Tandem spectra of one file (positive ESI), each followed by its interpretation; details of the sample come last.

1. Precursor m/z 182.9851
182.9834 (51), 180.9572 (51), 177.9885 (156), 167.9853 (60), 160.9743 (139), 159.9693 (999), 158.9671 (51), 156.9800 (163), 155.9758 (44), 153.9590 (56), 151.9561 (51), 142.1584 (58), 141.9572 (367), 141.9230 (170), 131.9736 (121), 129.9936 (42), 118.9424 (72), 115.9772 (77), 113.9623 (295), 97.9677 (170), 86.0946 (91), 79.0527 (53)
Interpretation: Likely inorganic or metal-containing ion. Retention time: 8.8 min.

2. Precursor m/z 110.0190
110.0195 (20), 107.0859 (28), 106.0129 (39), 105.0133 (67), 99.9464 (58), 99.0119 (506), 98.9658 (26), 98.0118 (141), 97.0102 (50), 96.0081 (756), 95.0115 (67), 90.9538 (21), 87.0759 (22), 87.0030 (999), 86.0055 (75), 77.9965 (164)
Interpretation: Likely magnesium adduct ion: MgC2H7O2Na+. Retention time: 8.9 min.

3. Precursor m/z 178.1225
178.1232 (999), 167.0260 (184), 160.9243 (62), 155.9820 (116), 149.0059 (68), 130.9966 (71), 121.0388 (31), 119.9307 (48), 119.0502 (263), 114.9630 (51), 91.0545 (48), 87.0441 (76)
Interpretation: Composition C11H16NO+; not identified further. This scan alone may not settle the call. Retention time: 8.9 min.

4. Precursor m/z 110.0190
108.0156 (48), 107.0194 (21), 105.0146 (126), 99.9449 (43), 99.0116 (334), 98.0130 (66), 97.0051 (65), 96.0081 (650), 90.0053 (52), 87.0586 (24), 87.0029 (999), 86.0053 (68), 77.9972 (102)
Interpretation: Likely magnesium adduct ion: MgC2H7O2Na+. Retention time: 8.8 min.

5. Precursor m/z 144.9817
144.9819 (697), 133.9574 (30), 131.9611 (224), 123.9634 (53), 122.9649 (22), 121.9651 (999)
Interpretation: Likely inorganic or metal-containing ion. Retention time: 8.7 min.

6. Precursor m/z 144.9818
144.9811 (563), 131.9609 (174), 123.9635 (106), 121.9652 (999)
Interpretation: Likely inorganic or metal-containing ion. Retention time: 9.0 min.

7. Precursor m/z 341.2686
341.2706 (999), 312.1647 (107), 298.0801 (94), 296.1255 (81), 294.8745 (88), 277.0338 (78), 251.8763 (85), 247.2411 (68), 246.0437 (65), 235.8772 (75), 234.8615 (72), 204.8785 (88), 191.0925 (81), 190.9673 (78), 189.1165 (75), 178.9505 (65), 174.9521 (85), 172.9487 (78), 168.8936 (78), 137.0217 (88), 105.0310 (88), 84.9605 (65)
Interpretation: Best ion formula, uncertain: C20H37O4+. Another ion of the same compound would help confirm this. Retention time: 8.7 min.

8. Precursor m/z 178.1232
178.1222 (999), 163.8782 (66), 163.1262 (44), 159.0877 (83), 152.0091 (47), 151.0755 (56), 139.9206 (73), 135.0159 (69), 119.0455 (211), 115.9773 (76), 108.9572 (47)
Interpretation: Composition C11H16NO+; not identified further. This scan alone may not settle the call. Retention time: 8.9 min.

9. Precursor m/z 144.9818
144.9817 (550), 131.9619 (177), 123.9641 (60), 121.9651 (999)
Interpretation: Likely inorganic or metal-containing ion. Retention time: 8.7 min.

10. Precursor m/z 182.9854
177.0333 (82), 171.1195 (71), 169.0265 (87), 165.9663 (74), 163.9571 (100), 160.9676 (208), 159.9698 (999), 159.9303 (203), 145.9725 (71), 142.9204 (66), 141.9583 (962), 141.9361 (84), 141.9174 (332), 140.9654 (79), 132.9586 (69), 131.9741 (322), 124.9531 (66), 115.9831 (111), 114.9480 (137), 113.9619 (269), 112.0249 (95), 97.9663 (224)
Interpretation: Likely inorganic or metal-containing ion. Retention time: 8.8 min.

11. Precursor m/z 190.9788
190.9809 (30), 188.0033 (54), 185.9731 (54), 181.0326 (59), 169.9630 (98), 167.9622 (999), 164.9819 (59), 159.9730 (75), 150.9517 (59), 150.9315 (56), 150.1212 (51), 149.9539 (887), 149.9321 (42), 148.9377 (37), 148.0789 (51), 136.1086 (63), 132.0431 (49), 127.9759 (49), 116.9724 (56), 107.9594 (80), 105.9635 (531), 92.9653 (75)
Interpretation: Likely inorganic or metal-containing ion. Retention time: 8.6 min.

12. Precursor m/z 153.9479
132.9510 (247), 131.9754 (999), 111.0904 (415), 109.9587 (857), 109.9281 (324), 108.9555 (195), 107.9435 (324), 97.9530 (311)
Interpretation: Neutral losses: CO2 to 109.9587, CH2O2 to 107.9435. No confident formula. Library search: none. Retention time: 8.7 min.

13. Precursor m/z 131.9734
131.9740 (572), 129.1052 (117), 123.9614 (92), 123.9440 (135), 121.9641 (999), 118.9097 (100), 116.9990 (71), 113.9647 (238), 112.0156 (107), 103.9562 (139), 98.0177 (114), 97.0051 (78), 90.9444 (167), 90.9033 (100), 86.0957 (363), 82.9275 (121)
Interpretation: Likely inorganic or metal-containing ion. Retention time: 8.8 min.

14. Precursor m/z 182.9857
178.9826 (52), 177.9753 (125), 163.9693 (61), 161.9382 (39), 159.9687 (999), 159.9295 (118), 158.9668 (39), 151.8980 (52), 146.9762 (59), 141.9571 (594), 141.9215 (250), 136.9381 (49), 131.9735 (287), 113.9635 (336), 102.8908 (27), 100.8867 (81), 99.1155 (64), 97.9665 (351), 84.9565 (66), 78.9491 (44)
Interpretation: Likely inorganic or metal-containing ion. Retention time: 8.7 min.

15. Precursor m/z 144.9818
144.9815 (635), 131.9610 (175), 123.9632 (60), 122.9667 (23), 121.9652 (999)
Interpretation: Likely inorganic or metal-containing ion. Retention time: 8.7 min.

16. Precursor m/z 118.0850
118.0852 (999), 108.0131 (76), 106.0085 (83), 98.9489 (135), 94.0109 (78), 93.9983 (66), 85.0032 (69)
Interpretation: Best ion formula, uncertain: C5H12NO2+. This scan alone may not settle the call. Retention time: 8.7 min.

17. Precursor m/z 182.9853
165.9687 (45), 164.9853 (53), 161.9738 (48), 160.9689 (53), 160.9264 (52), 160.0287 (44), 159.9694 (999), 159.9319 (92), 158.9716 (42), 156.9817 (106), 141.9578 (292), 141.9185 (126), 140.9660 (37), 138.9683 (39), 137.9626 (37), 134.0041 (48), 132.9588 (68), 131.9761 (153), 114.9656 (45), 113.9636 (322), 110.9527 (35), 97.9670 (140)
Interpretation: Likely inorganic or metal-containing ion. Retention time: 8.8 min.

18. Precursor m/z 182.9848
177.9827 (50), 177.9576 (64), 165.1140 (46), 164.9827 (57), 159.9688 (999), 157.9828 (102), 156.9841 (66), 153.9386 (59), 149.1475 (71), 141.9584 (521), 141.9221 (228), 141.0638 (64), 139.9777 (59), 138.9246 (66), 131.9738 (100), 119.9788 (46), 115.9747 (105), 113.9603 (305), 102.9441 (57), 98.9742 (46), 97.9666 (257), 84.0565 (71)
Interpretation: Likely inorganic or metal-containing ion. Retention time: 8.8 min.

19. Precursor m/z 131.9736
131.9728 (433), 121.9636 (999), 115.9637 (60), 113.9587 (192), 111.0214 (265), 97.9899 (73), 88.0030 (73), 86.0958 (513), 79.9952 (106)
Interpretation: Likely inorganic or metal-containing ion. This scan alone may not settle the call. Retention time: 8.8 min.

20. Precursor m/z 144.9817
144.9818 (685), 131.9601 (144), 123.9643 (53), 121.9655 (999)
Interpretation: Likely inorganic or metal-containing ion. Retention time: 8.8 min.

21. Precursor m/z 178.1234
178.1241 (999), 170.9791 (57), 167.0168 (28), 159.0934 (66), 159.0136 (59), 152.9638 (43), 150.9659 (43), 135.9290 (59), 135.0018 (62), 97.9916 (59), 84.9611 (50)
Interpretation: Best ion formula, uncertain: C11H16NO+. This scan alone may not settle the call. Retention time: 8.9 min.

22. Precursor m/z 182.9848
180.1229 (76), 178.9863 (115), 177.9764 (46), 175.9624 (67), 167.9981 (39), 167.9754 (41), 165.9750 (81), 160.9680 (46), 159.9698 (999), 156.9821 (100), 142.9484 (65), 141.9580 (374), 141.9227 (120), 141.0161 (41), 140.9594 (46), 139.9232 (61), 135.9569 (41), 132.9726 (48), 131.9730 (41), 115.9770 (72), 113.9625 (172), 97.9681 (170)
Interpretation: Likely inorganic or metal-containing ion. Retention time: 8.6 min.

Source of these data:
Acquired on: maXis
Run type: blank
Dataset: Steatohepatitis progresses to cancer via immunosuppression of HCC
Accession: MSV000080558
